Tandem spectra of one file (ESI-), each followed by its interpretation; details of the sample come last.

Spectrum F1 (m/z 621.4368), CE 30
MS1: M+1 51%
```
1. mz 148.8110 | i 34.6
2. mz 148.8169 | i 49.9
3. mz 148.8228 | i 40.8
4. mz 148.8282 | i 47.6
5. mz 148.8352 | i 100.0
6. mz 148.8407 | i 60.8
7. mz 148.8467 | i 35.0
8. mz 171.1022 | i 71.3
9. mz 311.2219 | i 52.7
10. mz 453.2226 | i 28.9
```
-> Ion formula C36H61O8-; adduct and structure open. This scan alone may not settle the call. Some main peaks are unassigned, so the spectrum may be mixed. Elutes at 385 s.

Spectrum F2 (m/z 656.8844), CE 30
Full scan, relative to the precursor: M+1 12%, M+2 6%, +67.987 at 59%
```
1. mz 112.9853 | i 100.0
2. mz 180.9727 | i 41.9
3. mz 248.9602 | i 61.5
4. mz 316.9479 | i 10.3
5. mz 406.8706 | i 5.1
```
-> Likely inorganic or metal-containing ion. Estimated probability 0.80. Elutes at 386 s.

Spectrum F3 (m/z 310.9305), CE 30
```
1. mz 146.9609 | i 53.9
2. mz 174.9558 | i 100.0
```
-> Likely inorganic or metal-containing ion. Estimated probability 0.65. The spectrum may be mixed. Elutes at 386 s.

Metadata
Organism or sample type: Helicoverpa armigera
Mass spectrometer: Thermo Fusion Tribrid Orbitrap
Study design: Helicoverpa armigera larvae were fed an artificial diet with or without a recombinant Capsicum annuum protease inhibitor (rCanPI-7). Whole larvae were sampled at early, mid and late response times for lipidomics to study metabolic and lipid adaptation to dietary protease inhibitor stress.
Medium: artificial diet
Method: negative mode
Material: whole larvae
Time: early response (0.5-6 h)
Treatment: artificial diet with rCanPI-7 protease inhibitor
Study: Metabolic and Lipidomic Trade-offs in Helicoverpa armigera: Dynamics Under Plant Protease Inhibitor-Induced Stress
